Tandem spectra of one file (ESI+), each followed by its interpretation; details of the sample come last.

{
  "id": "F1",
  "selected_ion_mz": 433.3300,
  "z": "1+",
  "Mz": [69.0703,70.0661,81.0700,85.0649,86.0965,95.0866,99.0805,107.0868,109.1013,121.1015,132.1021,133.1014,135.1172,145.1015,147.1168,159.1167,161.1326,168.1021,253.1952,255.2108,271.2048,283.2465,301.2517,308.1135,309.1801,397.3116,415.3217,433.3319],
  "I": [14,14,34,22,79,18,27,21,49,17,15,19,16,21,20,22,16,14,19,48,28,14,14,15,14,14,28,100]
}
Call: Neutral losses: H2O to 415.3217. Fragments with one fitting formula: 161.1326 C12H17+, 159.1167 C12H15+, 147.1168 C11H15+, 145.1015 C11H13+, 135.1172 C10H15+, 133.1014 C10H13+, 121.1015 C9H13+, 109.1013 C8H13+, 95.0866 C7H11+, 86.0965 C5H12N+, 81.0700 C6H9+, 70.0661 C4H8N+, 69.0703 C5H9+. Commonly read as 86.0965 (leucine or isoleucine immonium), 70.0661 (proline immonium), though other structures fit. Candidate ion formulas, none certain: C22H45N2O6+ 0.09. Observed at 3.2 min.

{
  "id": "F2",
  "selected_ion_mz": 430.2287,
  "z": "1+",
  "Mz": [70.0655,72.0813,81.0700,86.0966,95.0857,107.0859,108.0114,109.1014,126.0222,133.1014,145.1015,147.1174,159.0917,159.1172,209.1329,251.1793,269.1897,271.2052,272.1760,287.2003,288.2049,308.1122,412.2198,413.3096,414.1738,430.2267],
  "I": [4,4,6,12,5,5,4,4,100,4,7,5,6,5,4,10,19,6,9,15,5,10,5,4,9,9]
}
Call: Ion formula probably C17H36NO11+. The call may need more than this one scan. Much of the strong signal is not assigned to this ion. Observed at 3.2 min.

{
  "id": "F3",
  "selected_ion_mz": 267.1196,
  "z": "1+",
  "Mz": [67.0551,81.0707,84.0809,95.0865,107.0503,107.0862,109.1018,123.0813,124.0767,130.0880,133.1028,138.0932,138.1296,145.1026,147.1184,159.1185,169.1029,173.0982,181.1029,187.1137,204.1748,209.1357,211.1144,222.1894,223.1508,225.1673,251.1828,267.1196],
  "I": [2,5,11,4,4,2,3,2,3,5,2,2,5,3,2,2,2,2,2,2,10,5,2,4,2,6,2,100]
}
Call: Fragments with one fitting formula: 123.0813 C8H11O+, 109.1018 C8H13+, 107.0862 C8H11+, 95.0865 C7H11+, 81.0707 C6H9+, 67.0551 C5H7+. Observed at 3.1 min.

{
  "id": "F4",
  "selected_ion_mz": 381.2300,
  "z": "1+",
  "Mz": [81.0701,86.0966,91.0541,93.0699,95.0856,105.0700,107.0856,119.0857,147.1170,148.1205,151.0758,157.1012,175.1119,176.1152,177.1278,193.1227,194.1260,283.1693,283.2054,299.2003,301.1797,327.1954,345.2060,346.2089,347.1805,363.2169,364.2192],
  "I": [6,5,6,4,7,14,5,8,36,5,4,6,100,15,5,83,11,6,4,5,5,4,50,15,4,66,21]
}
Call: Likely formula C21H32O6 ([M+H]+, ion C21H33O6+). Observed at 3.1 min.
Fragment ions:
- 81.0701 C6H9+
- 91.0541 C7H7+
- 93.0699 C7H9+
- 95.0856 C7H11+
- 105.0700 C8H9+
- 107.0856 C8H11+
- 119.0857 C9H11+
- 147.1170 C11H15+
- 151.0758 C9H11O2+
- 157.1012 C12H13+
- 175.1119 C12H15O+
- 177.1278 C12H17O+
- 193.1227 C12H17O2+
- 283.1693 C19H23O2+ loss of C2H10O4
- 283.2054 C20H27O+ loss of CH6O5
- 299.2003 C20H27O2+ loss of CH6O4
- 301.1797 C19H25O3+ loss of C2H8O3
- 327.1954 C21H27O3+ loss of 3 H2O
- 345.2060 C21H29O4+ loss of 2 H2O
- 363.2169 C21H31O5+ loss of H2O

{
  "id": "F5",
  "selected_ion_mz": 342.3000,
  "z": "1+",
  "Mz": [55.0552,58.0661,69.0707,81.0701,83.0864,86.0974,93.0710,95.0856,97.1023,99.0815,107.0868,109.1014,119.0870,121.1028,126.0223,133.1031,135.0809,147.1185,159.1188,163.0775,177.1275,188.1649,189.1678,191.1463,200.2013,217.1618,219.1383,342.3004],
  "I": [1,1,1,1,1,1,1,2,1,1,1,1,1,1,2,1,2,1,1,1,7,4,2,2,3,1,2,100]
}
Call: Ion formula probably C20H40NO3+. Observed at 3.2 min.
Fragment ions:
- 55.0552 C4H7+
- 58.0661 C3H8N+
- 69.0707 C5H9+
- 81.0701 C6H9+
- 83.0864 C6H11+
- 86.0974 C5H12N+
- 93.0710 C7H9+
- 95.0856 C7H11+
- 97.1023 C7H13+
- 99.0815 C6H11O+
- 109.1014 C8H13+
- 135.0809 C9H11O+
- 177.1275 C12H17O+
- 188.1649 C10H22NO2+
- 200.2013 C12H26NO+
- 342.3004 C20H40NO3+ (precursor)

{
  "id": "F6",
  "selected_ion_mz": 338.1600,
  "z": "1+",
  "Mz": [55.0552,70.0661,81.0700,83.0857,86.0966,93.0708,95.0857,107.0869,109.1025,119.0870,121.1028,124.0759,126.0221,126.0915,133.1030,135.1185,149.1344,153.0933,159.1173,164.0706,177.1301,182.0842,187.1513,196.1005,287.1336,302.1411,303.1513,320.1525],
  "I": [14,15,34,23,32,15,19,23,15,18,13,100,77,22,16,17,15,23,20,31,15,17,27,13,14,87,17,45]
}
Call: Fragments with one fitting formula: 159.1173 C12H15+, 95.0857 C7H11+, 93.0708 C7H9+, 86.0966 C5H12N+, 83.0857 C6H11+, 81.0700 C6H9+, 70.0661 C4H8N+, 55.0552 C4H7+. Commonly read as 86.0966 (leucine or isoleucine immonium), though other structures fit. Observed at 3.1 min.

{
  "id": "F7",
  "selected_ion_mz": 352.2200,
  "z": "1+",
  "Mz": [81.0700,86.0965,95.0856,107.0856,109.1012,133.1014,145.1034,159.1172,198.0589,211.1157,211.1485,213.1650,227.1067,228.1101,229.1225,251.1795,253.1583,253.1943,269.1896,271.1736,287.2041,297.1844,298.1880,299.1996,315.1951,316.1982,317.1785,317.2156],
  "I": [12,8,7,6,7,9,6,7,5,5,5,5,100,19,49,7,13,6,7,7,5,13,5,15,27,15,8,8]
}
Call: Reads as calcium adduct ion (CaC15H38NO3S+). Observed at 3.2 min.

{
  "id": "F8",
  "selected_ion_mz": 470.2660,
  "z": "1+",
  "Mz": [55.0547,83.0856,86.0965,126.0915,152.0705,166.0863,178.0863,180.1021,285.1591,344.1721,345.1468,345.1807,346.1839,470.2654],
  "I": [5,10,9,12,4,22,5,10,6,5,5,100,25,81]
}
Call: Fragments with one fitting formula: 86.0965 C5H12N+, 83.0856 C6H11+, 55.0547 C4H7+. Observed at 3.1 min.

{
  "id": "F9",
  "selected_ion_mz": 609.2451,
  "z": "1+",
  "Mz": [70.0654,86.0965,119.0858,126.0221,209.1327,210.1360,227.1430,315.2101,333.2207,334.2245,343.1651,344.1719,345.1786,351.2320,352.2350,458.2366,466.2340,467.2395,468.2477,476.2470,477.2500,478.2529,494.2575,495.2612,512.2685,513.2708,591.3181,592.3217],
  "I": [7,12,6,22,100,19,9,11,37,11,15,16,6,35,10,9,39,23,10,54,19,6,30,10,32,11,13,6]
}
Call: Fragments with one fitting formula: 119.0858 C9H11+, 86.0965 C5H12N+, 70.0654 C4H8N+. Observed at 3.1 min.

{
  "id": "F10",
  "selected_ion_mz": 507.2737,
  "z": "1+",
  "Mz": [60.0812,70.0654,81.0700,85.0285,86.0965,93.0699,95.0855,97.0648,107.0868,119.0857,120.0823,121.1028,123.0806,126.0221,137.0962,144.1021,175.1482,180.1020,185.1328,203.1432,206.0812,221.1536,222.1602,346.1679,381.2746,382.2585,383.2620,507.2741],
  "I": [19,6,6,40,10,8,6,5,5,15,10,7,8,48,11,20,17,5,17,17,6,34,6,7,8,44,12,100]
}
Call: Likely formula C23H42N2O8S ([M+H]+, ion C23H43N2O8S+). Observed at 3.2 min.
Structure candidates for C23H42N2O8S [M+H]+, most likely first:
- C[N+](C)(C)CC(CC(=O)[O-])OC(=O)CCCCCCCC=CCCCC(=O)NCCS(=O)(=O)O (in silico), p=11%
- not listed, p=89%
Fragment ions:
- 60.0812 C3H10N+
- 70.0654 C4H8N+
- 81.0700 C6H9+
- 85.0285 C4H5O2+
- 86.0965 C5H12N+
- 93.0699 C7H9+
- 95.0855 C7H11+
- 97.0648 C6H9O+
- 107.0868 C8H11+
- 119.0857 C9H11+
- 123.0806 C8H11O+
- 126.0221 C2H8NO3S+
- 137.0962 C9H13O+
- 144.1021 C7H14NO2+
- 175.1482 C13H19+
- 180.1020 C10H14NO2+
- 185.1328 C14H17+
- 203.1432 C14H19O+
- 206.0812 C11H12NO3+
- 221.1536 C14H21O2+
- 222.1602 C14H22O2+•
- 346.1679 C16H28NO5S+
- 381.2746 C21H37N2O4+
- 382.2585 C21H36NO5+
- 507.2741 C23H43N2O8S+ (precursor)

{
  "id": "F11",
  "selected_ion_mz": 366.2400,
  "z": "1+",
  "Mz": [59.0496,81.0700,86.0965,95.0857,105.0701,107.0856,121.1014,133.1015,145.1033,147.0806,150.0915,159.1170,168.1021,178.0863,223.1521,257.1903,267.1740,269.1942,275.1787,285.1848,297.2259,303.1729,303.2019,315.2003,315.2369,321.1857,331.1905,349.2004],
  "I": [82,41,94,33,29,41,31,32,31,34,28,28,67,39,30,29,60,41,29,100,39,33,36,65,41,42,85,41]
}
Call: Neutral losses: C3H9NO2 to 275.1787. Fragments with one fitting formula: 159.1170 C12H15+, 133.1015 C10H13+, 121.1014 C9H13+, 107.0856 C8H11+, 105.0701 C8H9+, 95.0857 C7H11+, 86.0965 C5H12N+, 81.0700 C6H9+, 59.0496 C3H7O+. Commonly read as 86.0965 (leucine or isoleucine immonium), though other structures fit. Observed at 3.2 min.

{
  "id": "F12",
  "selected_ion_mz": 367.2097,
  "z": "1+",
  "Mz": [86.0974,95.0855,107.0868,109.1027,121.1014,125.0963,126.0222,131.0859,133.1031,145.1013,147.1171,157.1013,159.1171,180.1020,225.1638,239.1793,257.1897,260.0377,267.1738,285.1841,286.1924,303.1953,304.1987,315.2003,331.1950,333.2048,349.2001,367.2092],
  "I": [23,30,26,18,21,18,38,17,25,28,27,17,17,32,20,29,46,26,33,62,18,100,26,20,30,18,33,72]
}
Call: Neutral losses: H2O to 349.2001, CH2O2 + H2O to 303.1953. Fragments with one fitting formula: 159.1171 C12H15+, 157.1013 C12H13+, 147.1171 C11H15+, 145.1013 C11H13+, 131.0859 C10H11+, 121.1014 C9H13+, 95.0855 C7H11+, 86.0974 C5H12N+. Commonly read as 86.0974 (leucine or isoleucine immonium), though other structures fit. Observed at 3.1 min.

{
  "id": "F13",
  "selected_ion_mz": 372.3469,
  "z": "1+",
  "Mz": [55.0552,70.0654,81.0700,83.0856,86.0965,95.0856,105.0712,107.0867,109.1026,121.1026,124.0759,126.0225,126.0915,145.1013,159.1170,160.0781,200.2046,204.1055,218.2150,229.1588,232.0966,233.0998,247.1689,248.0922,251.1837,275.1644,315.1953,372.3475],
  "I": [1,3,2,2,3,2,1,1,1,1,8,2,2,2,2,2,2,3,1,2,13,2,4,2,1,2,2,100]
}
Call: Fragments with one fitting formula: 159.1170 C12H15+, 145.1013 C11H13+, 107.0867 C8H11+, 95.0856 C7H11+, 86.0965 C5H12N+, 83.0856 C6H11+, 81.0700 C6H9+, 70.0654 C4H8N+, 55.0552 C4H7+. Commonly read as 86.0965 (leucine or isoleucine immonium), 70.0654 (proline immonium), though other structures fit. Observed at 3.2 min.

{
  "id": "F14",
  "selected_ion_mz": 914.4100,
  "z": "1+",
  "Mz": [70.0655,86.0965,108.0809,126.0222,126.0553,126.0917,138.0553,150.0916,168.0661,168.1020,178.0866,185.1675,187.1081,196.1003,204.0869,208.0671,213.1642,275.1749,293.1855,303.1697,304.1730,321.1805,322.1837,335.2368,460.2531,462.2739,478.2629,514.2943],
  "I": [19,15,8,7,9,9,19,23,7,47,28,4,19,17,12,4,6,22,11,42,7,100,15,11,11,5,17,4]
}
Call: Fragments with one fitting formula: 108.0809 C7H10N+, 86.0965 C5H12N+, 70.0655 C4H8N+. Commonly read as 86.0965 (leucine or isoleucine immonium), 70.0655 (proline immonium), though other structures fit. Observed at 3.2 min.

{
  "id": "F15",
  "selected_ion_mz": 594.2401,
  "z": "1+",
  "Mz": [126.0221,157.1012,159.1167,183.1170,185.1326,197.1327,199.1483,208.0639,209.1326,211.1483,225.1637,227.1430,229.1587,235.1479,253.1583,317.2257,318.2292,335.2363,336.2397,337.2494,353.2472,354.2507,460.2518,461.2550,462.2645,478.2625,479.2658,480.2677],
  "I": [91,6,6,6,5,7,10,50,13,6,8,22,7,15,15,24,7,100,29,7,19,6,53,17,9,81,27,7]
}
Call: Likely formula C26H43NO10S2 ([M+H]+, ion C26H44NO10S2+). Class: Steroids and steroid derivatives. Observed at 3.2 min.
Structure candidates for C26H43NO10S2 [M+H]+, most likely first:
- CC(CCC(=O)NCCS(=O)(=O)O)C1CCC2C3C(OS(=O)(=O)O)CC4CC(=O)CCC4(C)C3CC(O)C12C (in silico), p=10%
- CC(CCC(=O)NCCS(=O)(=O)O)C1CCC2C3C(=O)CC4CC(OS(=O)(=O)O)CCC4(C)C3CC(O)C12C (in silico), p=4%
- CC(CCC(=O)NCCS(=O)(=O)O)C1CCC2C3C(O)CC4CC(=O)CCC4(C)C3CC(OS(=O)(=O)O)C12C (in silico), p=3%
- not listed, p=83%
Fragment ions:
- 126.0221 C2H8NO3S+
- 157.1012 C12H13+
- 159.1167 C12H15+
- 183.1170 C14H15+
- 185.1326 C14H17+
- 197.1327 C15H17+
- 199.1483 C15H19+
- 208.0639 C7H14NO4S+
- 209.1326 C16H17+
- 211.1483 C16H19+
- 225.1637 C17H21+
- 227.1430 C16H19O+
- 229.1587 C16H21O+
- 235.1479 C18H19+
- 253.1583 C18H21O+
- 317.2257 C24H29+
- 335.2363 C24H31O+
- 353.2472 C24H33O2+
- 460.2518 C22H38NO9+
- 478.2625 C22H40NO10+

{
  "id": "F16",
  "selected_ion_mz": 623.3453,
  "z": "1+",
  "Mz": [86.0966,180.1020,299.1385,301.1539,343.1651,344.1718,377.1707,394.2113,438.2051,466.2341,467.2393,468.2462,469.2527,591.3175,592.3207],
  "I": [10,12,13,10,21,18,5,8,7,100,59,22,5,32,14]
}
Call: Ion formula probably C34H47N4O7+. Observed at 3.2 min.
Fragment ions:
- 86.0966 C5H12N+
- 180.1020 C10H14NO2+
- 299.1385 C17H19N2O3+
- 301.1539 C17H21N2O3+
- 343.1651 C19H23N2O4+
- 344.1718 C16H26NO7+
- 377.1707 C19H25N2O6+
- 394.2113 C23H28N3O3+
- 438.2051 C24H28N3O5+
- 466.2341 C26H32N3O5+
- 467.2393 C26H33N3O5+•
- 591.3175 C33H43N4O6+ loss of CH4O

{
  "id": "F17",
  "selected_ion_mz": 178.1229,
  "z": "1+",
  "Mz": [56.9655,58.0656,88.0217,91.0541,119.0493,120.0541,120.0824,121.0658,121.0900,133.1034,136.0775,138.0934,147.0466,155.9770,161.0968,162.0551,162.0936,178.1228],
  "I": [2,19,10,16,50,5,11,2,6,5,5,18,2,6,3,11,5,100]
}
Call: Likely formula C11H15NO ([M+H]+, ion C11H16NO+). A better scan would help confirm this. Observed at 3.2 min.
Fragment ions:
- 58.0656 C3H8N+
- 91.0541 C7H7+ loss of C4H9NO
- 119.0493 C8H7O+ loss of C3H9N
- 121.0658 C8H9O+ loss of C3H7N
- 161.0968 C11H13O+ loss of NH3
- 178.1228 C11H16NO+ (precursor)

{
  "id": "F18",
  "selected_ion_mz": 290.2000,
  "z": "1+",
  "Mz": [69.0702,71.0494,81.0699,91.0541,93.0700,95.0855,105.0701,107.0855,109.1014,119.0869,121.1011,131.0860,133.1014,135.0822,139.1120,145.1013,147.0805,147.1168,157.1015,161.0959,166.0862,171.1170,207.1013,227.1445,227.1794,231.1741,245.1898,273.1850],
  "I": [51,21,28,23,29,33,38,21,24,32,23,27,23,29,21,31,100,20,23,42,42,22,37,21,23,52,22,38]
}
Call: Fragments with one fitting formula: 109.1014 C8H13+, 95.0855 C7H11+, 81.0699 C6H9+, 69.0702 C5H9+. Observed at 3.1 min.

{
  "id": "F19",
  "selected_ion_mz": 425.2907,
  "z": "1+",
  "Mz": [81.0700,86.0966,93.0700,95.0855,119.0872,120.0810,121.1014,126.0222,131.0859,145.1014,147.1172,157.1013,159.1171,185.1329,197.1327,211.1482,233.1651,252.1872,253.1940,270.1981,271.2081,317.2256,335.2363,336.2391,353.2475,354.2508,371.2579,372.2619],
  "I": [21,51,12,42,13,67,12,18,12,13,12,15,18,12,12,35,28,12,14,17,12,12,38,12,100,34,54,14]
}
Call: Neutral losses: 3 H2O to 371.2579. Fragments with one fitting formula: 159.1171 C12H15+, 157.1013 C12H13+, 147.1172 C11H15+, 145.1014 C11H13+, 131.0859 C10H11+, 121.1014 C9H13+, 120.0810 C8H10N+, 95.0855 C7H11+, 93.0700 C7H9+, 86.0966 C5H12N+, 81.0700 C6H9+. Commonly read as 120.0810 (phenylalanine immonium), 86.0966 (leucine or isoleucine immonium), though other structures fit. Observed at 3.1 min.

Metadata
Organism or sample type: Mus musculus
MS platform: Q Exactive
Preparation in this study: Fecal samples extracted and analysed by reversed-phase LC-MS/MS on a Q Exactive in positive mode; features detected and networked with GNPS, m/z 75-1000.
Genotype: Ldlr knockout
Treatment: air (control)
Health: healthy
Time: age 10.5 weeks
Method: RPLC positive mode Q Exactive
Material: feces
Medium: high-fat diet
Project: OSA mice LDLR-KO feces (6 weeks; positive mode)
